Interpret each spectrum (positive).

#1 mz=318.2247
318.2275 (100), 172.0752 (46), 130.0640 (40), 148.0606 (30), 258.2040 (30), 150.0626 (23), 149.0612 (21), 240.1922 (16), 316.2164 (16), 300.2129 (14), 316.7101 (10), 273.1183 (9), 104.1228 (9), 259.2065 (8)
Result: Best ion formula, uncertain: C16H32NO5+. A better scan would help confirm this. Retention 2.9 min.

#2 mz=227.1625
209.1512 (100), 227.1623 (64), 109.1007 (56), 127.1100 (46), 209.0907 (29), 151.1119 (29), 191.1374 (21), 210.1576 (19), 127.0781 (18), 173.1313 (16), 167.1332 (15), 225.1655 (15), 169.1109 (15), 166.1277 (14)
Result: Peaks explained: 173.1313 C13H17+, 151.1119 C10H15O+, 127.1100 C8H15O+, 109.1007 C8H13+. Best ion formula, uncertain: C13H23O3+. Retention 2.9 min.

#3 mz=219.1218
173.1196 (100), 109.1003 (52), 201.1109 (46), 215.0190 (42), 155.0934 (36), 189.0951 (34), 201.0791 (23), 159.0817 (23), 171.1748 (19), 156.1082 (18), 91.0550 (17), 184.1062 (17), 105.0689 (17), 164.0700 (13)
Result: Best ion formula, uncertain: C10H19O5+. Retention 2.9 min.

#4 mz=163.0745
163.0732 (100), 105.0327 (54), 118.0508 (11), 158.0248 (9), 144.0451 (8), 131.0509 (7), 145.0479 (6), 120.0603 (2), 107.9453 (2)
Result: Formula candidates: C10H11O2+ (40% of fragment height). Retention 2.8 min.

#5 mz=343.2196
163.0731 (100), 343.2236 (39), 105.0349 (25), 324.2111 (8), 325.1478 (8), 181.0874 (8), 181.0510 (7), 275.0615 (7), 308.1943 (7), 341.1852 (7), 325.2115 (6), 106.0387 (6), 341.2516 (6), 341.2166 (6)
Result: Formula candidates: C17H31N2O5+ (54% of fragment height). Retention 2.8 min.

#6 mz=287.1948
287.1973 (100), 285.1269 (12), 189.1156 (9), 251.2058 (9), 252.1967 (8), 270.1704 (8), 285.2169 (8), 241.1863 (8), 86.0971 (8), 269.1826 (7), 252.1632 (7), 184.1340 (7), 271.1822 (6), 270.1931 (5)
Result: Losses from the precursor: NH3 to 270.1704. Fragments with one fitting formula: 86.0971 C5H12N+. Retention 2.8 min.

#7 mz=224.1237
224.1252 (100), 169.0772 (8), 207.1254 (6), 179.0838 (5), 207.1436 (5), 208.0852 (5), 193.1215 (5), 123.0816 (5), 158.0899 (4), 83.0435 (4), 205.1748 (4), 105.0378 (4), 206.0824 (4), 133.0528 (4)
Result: Best ion formula, uncertain: C10H19NNaO3+. Another ion of the same compound would help confirm this. Retention 2.7 min.

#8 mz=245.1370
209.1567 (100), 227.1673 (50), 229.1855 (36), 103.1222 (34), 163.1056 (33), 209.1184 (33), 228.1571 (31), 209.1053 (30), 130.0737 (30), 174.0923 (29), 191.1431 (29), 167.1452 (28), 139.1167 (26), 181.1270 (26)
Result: Losses from the precursor: 2 H2O to 209.1184. Fragments with one fitting formula: 103.1222 C5H15N2+. Retention 2.8 min.

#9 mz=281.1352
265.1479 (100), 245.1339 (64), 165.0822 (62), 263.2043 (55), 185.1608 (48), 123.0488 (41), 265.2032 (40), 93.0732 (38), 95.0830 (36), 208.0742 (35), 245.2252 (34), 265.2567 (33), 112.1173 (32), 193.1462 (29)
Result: Not annotated. Retention 2.8 min.

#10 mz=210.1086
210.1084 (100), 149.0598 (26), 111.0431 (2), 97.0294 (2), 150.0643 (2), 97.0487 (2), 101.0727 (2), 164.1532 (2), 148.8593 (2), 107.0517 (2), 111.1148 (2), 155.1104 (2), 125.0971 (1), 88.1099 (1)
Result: Best ion formula, uncertain: C9H17NNaO3+. Another ion of the same compound would help confirm this. Retention 2.7 min.

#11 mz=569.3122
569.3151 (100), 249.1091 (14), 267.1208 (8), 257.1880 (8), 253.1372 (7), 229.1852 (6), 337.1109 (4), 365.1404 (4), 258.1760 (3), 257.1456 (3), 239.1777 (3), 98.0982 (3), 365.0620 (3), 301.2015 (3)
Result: Ion formula C24H50NaO13+; adduct and structure open. Another ion of the same compound would help confirm this. Retention 2.9 min.

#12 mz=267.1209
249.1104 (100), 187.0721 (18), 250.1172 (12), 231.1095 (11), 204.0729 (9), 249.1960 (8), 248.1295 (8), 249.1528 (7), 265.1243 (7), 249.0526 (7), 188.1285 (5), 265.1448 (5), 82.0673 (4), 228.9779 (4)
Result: Best ion formula, uncertain: C15H15N4O+. A better scan would help confirm this. Retention 2.9 min.

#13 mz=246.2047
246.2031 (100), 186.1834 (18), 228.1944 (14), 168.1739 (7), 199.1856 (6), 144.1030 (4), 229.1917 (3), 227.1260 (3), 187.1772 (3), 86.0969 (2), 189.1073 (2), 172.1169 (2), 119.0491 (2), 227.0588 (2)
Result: Formula candidates: C13H28NO3+ (47% of fragment height). If right, neutral C13H27NO3, [M+H]+. Losses from the precursor: H2O to 228.1944, C2H4O2 to 186.1834. Fragments with one fitting formula: 168.1739 C11H22N+, 86.0969 C5H12N+. Retention 3.0 min.

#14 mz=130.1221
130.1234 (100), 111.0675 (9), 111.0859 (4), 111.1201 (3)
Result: Best ion formula, uncertain: C7H16NO+. Retention 2.7 min.

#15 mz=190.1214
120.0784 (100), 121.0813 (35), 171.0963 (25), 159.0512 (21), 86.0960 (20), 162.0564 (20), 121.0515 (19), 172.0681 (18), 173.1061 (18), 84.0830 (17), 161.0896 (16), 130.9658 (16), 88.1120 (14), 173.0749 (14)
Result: Ion formula C12H16NO+; adduct and structure open. A better scan would help confirm this. Retention 3.0 min.

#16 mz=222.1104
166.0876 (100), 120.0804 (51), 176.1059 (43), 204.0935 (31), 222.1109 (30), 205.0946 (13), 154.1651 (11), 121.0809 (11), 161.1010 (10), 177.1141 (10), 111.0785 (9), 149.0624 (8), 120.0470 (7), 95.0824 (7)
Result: Ion C12H16NO3+, likely [M+H]+ of C12H15NO3; structure open. (p = 0.80). Retention 3.1 min.
Possible structures for C12H15NO3 [M+H]+ (probability): 3-phenyl-2-(propanoylamino)propanoic acid, CCC(=O)NC(Cc1ccccc1)C(=O)O 10% | other 90%

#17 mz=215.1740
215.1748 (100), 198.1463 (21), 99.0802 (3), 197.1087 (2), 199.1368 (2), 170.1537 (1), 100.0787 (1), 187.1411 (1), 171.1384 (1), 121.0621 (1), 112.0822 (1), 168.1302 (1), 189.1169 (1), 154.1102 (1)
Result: Best ion formula, uncertain: C11H23N2O2+. Retention 2.9 min.

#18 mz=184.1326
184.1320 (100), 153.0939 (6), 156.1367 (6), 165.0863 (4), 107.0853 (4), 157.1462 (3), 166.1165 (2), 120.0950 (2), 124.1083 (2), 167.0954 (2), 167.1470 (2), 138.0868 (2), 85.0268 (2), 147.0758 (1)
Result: Best ion formula, uncertain: C10H18NO2+. Retention 2.7 min.

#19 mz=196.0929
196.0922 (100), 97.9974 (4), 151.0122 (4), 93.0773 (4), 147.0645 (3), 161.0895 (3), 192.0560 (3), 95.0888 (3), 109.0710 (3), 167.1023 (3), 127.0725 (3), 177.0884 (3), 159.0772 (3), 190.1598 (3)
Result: Best ion formula, uncertain: C8H15NNaO3+. Another ion of the same compound would help confirm this. Retention 2.7 min.

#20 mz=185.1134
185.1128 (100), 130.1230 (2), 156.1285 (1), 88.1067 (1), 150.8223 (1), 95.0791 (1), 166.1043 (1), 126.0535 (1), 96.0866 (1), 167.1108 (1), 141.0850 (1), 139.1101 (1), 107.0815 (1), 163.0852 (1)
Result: Best ion formula, uncertain: C8H18NaO3+. Another ion of the same compound would help confirm this. Retention 3.0 min.

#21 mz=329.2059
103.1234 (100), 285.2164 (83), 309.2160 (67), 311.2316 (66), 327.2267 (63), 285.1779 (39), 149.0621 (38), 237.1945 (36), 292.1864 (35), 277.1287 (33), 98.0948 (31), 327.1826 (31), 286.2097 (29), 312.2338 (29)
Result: Losses from the precursor: CO2 to 285.2164. Fragments with one fitting formula: 103.1234 C5H15N2+, 98.0948 C6H12N+. Retention 2.8 min.

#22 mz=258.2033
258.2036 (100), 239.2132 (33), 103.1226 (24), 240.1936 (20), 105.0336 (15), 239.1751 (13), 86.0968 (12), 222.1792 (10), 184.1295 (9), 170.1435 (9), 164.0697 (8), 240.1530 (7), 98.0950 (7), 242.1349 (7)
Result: Best ion formula, uncertain: C14H28NO3+. A better scan would help confirm this. Retention 2.9 min.

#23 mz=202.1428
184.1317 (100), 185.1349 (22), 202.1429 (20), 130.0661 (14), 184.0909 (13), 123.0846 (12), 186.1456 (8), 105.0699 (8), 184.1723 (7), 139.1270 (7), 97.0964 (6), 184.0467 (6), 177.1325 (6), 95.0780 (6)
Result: Best ion formula, uncertain: C10H20NO3+. (p = 0.80). Retention 2.8 min.

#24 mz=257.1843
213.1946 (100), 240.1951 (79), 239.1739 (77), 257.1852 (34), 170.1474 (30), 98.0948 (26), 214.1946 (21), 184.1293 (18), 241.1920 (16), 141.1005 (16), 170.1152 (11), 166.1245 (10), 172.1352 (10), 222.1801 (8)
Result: Losses from the precursor: H2O to 239.1739, CO2 to 213.1946. Fragments with one fitting formula: 98.0948 C6H12N+. Retention 2.9 min.

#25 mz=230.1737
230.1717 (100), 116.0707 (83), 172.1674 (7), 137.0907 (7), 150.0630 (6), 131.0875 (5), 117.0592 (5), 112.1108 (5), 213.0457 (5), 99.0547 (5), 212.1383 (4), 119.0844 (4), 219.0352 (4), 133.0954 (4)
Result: Formula candidates: C12H24NO3+ (31% of fragment height). Fragments with one fitting formula: 116.0707 C5H10NO2+, 112.1108 C7H14N+. Retention 2.8 min.

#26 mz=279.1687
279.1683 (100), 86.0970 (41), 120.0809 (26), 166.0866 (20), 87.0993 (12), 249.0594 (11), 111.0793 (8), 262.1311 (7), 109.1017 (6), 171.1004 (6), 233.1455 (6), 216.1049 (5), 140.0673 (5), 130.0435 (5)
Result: Fragment formulas: 166.0866 C9H12NO2+, 120.0809 C8H10N+, 86.0970 C5H12N+. Ion C15H23N2O3+, likely [M+H]+ of C15H22N2O3; structure open. Class: Carboxylic acids and derivatives. (p = 0.78). Retention 2.6 min.

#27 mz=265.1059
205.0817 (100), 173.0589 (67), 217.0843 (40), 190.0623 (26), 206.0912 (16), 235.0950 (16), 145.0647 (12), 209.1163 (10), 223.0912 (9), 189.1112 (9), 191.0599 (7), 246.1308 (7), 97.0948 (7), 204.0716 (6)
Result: Best ion formula, uncertain: C14H17O5+. A better scan would help confirm this. (p = 0.79). Retention 3.1 min.

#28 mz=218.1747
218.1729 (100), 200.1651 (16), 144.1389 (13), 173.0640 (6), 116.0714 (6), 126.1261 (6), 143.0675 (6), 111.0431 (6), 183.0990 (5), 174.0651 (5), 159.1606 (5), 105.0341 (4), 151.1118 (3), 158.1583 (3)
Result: Fragment formulas: 200.1651 C11H22NO2+, 144.1389 C8H18NO+. Best ion formula, uncertain: C11H24NO3+. Retention 2.7 min.

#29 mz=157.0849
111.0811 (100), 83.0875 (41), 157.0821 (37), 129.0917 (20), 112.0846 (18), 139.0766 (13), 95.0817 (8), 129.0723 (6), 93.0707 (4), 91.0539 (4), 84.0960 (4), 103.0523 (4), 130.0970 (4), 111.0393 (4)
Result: Ion formula C8H13O3+; adduct and structure open. A better scan would help confirm this. (p = 0.98). Retention 2.6 min.
Possible structures (probability): Suberic acid, O=C(O)CCCCCCC(=O)O as [M+H-H2O]+ 12% | 3,3,5-trimethyloxane-2,6-dione, CC1CC(C)(C)C(=O)OC1=O as [M+H]+ 6% | 3,3,5,5-tetramethyloxolane-2,4-dione, CC1(C)OC(=O)C(C)(C)C1=O as [M+H]+ 4% | other 78%

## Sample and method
Organism: Homo sapiens
MS platform: maXis
Extract: 80% methanol
Clinical group: deceased
Material: skin swab
Method: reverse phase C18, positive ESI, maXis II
Treatment: decomposition of donor body outdoors
Title: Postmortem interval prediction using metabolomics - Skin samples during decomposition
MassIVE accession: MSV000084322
